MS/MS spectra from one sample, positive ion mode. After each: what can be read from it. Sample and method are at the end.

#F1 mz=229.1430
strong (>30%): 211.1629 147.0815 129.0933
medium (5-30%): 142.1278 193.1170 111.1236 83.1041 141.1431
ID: Ion formula probably C12H21O4+. This scan alone may not settle the call. Some main peaks are unassigned, so the spectrum may be mixed. tR 286 s.

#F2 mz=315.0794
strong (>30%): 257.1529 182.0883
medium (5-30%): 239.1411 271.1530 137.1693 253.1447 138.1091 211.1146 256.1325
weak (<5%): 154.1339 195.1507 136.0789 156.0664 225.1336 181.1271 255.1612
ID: Ion formula probably C10H16N2NaO8+. This scan alone may not settle the call. Some main peaks are unassigned, so the spectrum may be mixed. tR 287 s.

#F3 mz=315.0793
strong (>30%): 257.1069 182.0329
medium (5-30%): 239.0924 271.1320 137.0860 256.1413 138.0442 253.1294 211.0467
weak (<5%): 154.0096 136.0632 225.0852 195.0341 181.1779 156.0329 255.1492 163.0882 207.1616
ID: Ion formula probably C10H16N2NaO8+. This scan alone may not settle the call. Some main peaks are unassigned, so the spectrum may be mixed. tR 290 s.

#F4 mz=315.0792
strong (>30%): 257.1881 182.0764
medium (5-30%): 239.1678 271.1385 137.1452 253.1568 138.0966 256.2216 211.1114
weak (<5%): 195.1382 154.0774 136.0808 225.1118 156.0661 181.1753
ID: Ion formula probably C10H16N2NaO8+. This scan alone may not settle the call. Some main peaks are unassigned, so the spectrum may be mixed. tR 288 s.

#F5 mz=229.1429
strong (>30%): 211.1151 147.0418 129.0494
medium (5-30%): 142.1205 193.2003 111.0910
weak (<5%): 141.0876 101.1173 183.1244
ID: Ion formula probably C12H21O4+. This scan alone may not settle the call. Some main peaks are unassigned, so the spectrum may be mixed. tR 290 s.

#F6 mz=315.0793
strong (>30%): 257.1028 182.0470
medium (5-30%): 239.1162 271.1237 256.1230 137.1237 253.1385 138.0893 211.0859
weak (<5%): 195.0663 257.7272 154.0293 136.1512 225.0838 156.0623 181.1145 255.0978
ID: Ion formula probably C10H16N2NaO8+. This scan alone may not settle the call. Some main peaks are unassigned, so the spectrum may be mixed. tR 289 s.

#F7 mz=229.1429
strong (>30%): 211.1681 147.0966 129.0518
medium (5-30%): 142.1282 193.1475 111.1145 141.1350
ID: Ion formula probably C12H21O4+. This scan alone may not settle the call. Some main peaks are unassigned, so the spectrum may be mixed. tR 288 s.

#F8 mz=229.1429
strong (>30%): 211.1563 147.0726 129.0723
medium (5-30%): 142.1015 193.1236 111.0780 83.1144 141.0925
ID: Ion formula C12H21O4+; adduct and structure open. This scan alone may not settle the call. Some main peaks are unassigned, so the spectrum may be mixed. tR 289 s.

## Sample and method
Species: Homo sapiens
MS platform: LTQ Orbitrap Velos (Thermo Scientific)
Preparation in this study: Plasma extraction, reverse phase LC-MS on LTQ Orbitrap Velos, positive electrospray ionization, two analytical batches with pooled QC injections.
Material: maternal plasma
Dataset: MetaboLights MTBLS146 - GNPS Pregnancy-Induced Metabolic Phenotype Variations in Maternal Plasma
Keywords: Homo sapiens
Repository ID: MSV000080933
